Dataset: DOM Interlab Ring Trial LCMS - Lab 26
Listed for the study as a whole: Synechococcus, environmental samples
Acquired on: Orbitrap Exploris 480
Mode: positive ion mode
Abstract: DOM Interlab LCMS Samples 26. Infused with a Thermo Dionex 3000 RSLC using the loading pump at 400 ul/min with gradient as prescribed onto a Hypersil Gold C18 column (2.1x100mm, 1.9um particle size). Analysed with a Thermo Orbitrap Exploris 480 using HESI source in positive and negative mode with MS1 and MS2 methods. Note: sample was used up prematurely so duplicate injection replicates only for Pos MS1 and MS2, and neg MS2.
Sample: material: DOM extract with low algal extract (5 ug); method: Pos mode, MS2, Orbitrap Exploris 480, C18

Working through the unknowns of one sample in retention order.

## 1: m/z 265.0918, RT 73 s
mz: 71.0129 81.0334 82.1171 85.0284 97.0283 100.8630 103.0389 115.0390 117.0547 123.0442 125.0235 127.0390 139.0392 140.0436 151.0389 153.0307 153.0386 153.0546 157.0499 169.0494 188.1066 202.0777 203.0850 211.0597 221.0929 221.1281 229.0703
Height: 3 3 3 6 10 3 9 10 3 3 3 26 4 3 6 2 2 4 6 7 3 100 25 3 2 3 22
Neutral losses: 2 H2O to 229.0703. Low-mass fragments fit 157.0499 C7H9O4+, 127.0390 C6H7O3+, 115.0390 C5H7O3+, 103.0389 C4H7O3+, 97.0283 C5H5O2+, 85.0284 C4H5O2+.

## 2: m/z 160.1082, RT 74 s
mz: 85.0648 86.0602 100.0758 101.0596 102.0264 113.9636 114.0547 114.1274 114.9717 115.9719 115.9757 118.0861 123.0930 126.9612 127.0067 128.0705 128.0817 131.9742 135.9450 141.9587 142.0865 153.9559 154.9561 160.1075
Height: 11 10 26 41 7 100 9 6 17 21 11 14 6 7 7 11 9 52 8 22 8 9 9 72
Ion formula probably C6H14N3O2+. This spectrum alone may not be enough to confirm it.

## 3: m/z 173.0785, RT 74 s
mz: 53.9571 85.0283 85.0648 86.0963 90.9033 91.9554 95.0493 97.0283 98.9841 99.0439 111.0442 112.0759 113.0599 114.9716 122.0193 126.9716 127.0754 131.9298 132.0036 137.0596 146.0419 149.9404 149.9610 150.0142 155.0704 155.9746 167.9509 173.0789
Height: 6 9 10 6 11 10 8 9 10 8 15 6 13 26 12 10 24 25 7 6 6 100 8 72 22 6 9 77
Ion formula probably C6H14NaO4+. Some main peaks are unassigned, so the spectrum may be mixed.

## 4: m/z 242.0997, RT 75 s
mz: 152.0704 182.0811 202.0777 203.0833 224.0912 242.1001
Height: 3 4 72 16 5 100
The ion is C9H17NNaO5+. This ion alone may not settle the call.

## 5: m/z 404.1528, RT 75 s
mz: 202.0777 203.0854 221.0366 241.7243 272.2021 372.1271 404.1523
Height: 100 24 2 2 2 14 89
Neutral losses: CH4O to 372.1271. Candidate ion formulas, none certain: C21H26NO5S+ 0.51. Top candidate: [M+H]+ of C21H25NO5S.

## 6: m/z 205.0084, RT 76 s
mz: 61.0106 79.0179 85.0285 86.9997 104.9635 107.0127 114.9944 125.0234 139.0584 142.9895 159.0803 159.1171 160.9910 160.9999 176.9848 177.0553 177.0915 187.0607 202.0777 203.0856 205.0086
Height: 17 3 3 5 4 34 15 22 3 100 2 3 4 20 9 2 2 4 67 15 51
Likely calcium adduct ion: CaC5H11NO3S+. Estimated probability 0.60.

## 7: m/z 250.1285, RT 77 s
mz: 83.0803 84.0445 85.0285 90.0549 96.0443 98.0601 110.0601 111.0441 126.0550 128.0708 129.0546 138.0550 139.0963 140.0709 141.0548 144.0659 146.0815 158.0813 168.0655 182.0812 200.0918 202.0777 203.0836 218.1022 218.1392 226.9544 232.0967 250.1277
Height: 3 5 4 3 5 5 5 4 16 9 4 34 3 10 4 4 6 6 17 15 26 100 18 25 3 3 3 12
Likely formula C10H19NO6 ([M+H]+, ion C10H20NO6+). Class: Organooxygen compounds. Estimated probability 0.94.
Chance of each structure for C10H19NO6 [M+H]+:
- COC1OC(CO)C(O)C(OC)C1NC(C)=O, p=0.20
- COCC1OC(OC)C(NC(C)=O)C(O)C1O, p=0.09
- COC1OC(CO)C(OC)C(O)C1NC(C)=O, p=0.06
- something else, p=0.65
Peak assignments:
- 250.1277 = precursor
- 218.1022 = C9H16NO5+ (CH4O lost)
- 200.0918 = C9H14NO4+ (CH6O2 lost)
- 182.0812 = C9H12NO3+ (CH8O3 lost)
- 168.0655 = C8H10NO3+ (C2H10O3 lost)
- 158.0813 = C7H12NO3+ (C3H8O3 lost)
- 146.0815 = C6H12NO3+
- 140.0709 = C7H10NO2+
- 138.0550 = C7H8NO2+
- 128.0708 = C6H10NO2+
- 126.0550 = C6H8NO2+
- 110.0601 = C6H8NO+
- 98.0601 = C5H8NO+
- 96.0443 = C5H6NO+
- 85.0285 = C4H5O2+
- 84.0445 = C4H6NO+

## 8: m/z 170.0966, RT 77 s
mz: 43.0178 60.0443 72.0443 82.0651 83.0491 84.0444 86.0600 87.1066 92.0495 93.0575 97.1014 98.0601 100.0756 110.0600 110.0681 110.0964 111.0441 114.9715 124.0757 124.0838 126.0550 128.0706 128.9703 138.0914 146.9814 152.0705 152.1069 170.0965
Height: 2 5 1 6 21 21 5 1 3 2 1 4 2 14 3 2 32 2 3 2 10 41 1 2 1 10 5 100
Ion formula probably C12H12N+.

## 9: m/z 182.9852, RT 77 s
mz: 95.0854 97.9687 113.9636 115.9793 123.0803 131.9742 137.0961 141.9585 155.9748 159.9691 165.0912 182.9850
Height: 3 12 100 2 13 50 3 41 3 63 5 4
Reads as inorganic or metal-containing ion. Estimated probability 0.80.

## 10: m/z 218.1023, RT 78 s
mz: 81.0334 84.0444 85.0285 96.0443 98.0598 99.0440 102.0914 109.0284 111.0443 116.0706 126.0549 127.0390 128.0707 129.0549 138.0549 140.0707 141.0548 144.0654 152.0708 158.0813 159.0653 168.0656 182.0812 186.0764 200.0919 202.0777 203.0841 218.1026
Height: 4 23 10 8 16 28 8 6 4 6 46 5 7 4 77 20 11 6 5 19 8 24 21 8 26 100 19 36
The ion is C9H16NO5+. Possibly formed in the source. Estimated probability 1.00.
Peak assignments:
- 218.1026 = precursor
- 200.0919 = C9H14NO4+ (H2O lost)
- 186.0764 = C8H12NO4+ (CH4O lost)
- 182.0812 = C9H12NO3+ (2 H2O lost)
- 168.0656 = C8H10NO3+ (CH6O2 lost)
- 159.0653 = C7H11O4+ (C2H5NO lost)
- 158.0813 = C7H12NO3+ (C2H4O2 lost)
- 152.0708 = C8H10NO2+ (CH6O3 lost)
- 144.0654 = C6H10NO3+ (C3H6O2 lost)
- 141.0548 = C7H9O3+ (C2H7NO2 lost)
- 140.0707 = C7H10NO2+ (C2H6O3 lost)
- 138.0549 = C7H8NO2+ (C2H8O3 lost)
- 128.0707 = C6H10NO2+ (C3H6O3 lost)
- 127.0390 = C6H7O3+ (C3H9NO2 lost)
- 126.0549 = C6H8NO2+ (C3H8O3 lost)
- 116.0706 = C5H10NO2+
- 111.0443 = C6H7O2+
- 109.0284 = C6H5O2+
- 102.0914 = C5H12NO+
- 99.0440 = C5H7O2+
- 98.0598 = C5H8NO+
- 96.0443 = C5H6NO+
- 85.0285 = C4H5O2+
- 84.0444 = C4H6NO+

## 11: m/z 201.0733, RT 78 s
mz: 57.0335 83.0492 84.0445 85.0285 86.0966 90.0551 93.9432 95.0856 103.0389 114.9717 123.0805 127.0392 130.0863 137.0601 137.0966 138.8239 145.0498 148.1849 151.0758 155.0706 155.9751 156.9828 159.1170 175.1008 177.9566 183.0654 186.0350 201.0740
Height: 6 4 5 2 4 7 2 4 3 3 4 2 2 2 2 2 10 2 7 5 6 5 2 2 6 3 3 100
Low-mass fragments fit 145.0498 C6H9O4+, 127.0392 C6H7O3+, 103.0389 C4H7O3+, 90.0551 C3H8NO2+, 84.0445 C4H6NO+, 57.0335 C3H5O+. Often a marker: 84.0445 (glutamate or glutamine fragment); isomers are possible.

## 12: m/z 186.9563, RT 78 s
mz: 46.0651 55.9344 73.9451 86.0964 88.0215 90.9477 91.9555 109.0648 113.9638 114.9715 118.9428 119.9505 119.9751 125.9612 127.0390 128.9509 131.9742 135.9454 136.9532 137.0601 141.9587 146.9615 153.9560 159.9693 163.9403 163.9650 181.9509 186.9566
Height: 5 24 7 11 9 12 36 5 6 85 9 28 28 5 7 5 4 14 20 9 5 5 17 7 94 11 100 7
Reads as inorganic or metal-containing ion. Estimated probability 0.80.

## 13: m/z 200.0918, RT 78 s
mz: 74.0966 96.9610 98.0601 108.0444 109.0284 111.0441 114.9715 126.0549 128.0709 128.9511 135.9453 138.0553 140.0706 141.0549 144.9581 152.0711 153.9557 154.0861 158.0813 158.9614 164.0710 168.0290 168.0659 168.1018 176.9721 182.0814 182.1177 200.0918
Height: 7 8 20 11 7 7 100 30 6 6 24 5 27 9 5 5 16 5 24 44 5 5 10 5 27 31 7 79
The ion is C9H14NO4+. Possibly formed in the source.

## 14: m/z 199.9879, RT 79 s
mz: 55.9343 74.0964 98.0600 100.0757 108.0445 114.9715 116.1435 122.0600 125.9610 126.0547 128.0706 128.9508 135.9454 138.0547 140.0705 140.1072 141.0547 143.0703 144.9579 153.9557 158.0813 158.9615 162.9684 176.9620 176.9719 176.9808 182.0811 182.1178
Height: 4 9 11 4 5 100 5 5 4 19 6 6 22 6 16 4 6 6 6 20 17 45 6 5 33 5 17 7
Likely iron adduct ion: FeC5H8N2O3+. Estimated probability 0.91.

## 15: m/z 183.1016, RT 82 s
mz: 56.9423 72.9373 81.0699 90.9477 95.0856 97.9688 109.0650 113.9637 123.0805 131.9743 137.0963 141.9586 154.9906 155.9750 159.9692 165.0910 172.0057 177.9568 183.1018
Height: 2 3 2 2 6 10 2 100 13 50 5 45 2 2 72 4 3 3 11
Reads as inorganic or metal-containing ion. This scan alone may not settle the call. Estimated probability 0.78.

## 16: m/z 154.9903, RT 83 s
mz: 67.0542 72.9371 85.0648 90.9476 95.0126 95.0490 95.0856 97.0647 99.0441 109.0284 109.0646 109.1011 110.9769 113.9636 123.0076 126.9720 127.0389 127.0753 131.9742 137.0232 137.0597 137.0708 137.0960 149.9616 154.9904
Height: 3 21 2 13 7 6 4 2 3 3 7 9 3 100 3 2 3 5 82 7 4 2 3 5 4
Reads as inorganic or metal-containing ion. Estimated probability 0.80.

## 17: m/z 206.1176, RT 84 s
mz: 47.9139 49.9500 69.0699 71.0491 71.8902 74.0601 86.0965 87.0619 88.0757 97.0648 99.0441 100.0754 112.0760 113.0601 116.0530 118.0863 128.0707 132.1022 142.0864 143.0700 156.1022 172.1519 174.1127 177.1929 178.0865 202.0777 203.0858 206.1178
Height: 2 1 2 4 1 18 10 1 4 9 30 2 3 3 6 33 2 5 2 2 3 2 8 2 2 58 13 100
Ion formula probably C12H16NO2+. Estimated probability 0.56.
Peak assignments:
- 206.1178 = precursor
- 156.1022 = C8H14NO2+ (C4H2 lost)
- 118.0863 = C5H12NO2+ (C7H4 lost)
- 113.0601 = C6H9O2+ (C6H7N lost)
- 112.0760 = C6H10NO+ (C6H6O lost)
- 99.0441 = C5H7O2+
- 97.0648 = C6H9O+
- 88.0757 = C4H10NO+
- 86.0965 = C5H12N+
- 74.0601 = C3H8NO+
- 71.0491 = C4H7O+

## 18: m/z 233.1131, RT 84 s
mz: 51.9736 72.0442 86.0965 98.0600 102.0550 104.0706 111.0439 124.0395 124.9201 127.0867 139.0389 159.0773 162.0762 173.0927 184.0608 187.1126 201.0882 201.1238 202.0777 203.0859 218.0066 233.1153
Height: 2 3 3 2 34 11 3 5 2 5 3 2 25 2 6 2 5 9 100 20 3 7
Likely formula C9H16N2O5 ([M+H]+, ion C9H17N2O5+). Some main peaks are unassigned, so the spectrum may be mixed.

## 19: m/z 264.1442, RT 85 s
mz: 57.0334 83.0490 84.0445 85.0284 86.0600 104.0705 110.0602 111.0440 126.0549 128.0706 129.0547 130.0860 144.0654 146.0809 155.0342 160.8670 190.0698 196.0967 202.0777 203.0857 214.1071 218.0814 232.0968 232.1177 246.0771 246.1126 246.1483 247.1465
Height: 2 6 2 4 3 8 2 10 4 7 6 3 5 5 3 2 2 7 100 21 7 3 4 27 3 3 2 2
Ion formula probably C11H22NO6+. This spectrum alone may not be enough to confirm it.
